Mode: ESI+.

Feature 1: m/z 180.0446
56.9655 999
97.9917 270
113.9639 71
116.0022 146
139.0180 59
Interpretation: Likely calcium adduct ion: CaC6H10N3O+. Elutes at 734 s.

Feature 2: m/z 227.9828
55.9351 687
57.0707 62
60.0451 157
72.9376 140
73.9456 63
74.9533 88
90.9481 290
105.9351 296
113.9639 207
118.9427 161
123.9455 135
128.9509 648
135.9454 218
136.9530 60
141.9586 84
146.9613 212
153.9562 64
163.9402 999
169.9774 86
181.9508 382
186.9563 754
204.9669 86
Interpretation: Likely inorganic or metal-containing ion. Elutes at 737 s.

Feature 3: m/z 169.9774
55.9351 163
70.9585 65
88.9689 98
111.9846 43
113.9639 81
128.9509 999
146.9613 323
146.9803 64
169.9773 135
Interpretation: Likely inorganic or metal-containing ion. Elutes at 736 s.

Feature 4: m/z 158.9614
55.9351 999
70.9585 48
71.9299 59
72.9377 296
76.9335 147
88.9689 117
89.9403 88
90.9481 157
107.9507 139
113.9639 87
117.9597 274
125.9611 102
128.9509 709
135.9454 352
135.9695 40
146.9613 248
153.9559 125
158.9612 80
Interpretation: Likely inorganic or metal-containing ion. Elutes at 735 s.

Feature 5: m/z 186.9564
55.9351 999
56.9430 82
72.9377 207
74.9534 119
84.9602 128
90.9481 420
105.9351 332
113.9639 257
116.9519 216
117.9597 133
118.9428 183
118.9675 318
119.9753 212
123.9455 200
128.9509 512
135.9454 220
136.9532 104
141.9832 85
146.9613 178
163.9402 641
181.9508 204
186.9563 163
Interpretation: Likely inorganic or metal-containing ion. Elutes at 737 s.

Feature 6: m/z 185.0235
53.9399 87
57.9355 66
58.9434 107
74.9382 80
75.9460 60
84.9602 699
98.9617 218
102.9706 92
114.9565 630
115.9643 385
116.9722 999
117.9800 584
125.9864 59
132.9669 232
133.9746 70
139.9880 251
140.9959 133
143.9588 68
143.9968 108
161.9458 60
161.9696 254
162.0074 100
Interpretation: Likely inorganic or metal-containing ion. Elutes at 737 s.

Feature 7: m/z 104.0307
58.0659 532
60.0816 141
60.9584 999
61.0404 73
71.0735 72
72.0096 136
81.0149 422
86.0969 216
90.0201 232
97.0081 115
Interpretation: Not annotated. Elutes at 737 s.

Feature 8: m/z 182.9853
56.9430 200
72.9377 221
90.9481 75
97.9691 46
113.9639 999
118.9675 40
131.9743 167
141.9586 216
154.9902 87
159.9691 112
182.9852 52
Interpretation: Likely inorganic or metal-containing ion. Elutes at 734 s.

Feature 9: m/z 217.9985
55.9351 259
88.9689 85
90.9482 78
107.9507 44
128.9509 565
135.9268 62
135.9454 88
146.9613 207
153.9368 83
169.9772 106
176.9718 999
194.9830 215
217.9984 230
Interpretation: Likely inorganic or metal-containing ion. Elutes at 736 s.

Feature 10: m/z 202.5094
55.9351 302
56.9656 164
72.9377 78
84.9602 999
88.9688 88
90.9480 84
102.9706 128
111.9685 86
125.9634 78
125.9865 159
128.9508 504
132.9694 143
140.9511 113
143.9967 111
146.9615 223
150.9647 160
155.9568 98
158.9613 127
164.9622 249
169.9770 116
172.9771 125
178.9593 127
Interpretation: Likely inorganic or metal-containing ion. Elutes at 734 s.

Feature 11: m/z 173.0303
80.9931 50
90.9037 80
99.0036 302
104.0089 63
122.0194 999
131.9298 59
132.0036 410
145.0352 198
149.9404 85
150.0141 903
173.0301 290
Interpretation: Likely inorganic or metal-containing ion. A better scan would help confirm this. Elutes at 734 s.

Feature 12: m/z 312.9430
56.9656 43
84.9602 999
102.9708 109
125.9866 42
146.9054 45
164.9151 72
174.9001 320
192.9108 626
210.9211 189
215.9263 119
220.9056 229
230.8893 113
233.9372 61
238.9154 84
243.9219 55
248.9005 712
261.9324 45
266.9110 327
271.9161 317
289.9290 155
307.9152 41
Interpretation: Likely inorganic or metal-containing ion. Elutes at 736 s.

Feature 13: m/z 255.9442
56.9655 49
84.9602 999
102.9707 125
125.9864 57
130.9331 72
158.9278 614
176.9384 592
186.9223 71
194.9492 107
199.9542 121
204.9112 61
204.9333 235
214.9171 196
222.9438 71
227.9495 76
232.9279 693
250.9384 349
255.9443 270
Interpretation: Likely inorganic or metal-containing ion. Elutes at 733 s.

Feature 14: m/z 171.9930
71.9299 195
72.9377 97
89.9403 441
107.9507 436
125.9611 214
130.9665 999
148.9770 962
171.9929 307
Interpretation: Likely inorganic or metal-containing ion. Elutes at 735 s.

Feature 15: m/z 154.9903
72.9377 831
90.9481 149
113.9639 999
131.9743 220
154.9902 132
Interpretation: Likely inorganic or metal-containing ion. Elutes at 734 s.

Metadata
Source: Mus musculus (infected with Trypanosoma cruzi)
MS platform: Q Exactive
Sample metadata: method: polar C18, positive mode, Q Exactive; treatment: benznidazole; material: blood plasma; health: acute Chagas disease; extract: methanol (100%); latitude and longitude as deposited: 35.19 N, 97.44 W
Project: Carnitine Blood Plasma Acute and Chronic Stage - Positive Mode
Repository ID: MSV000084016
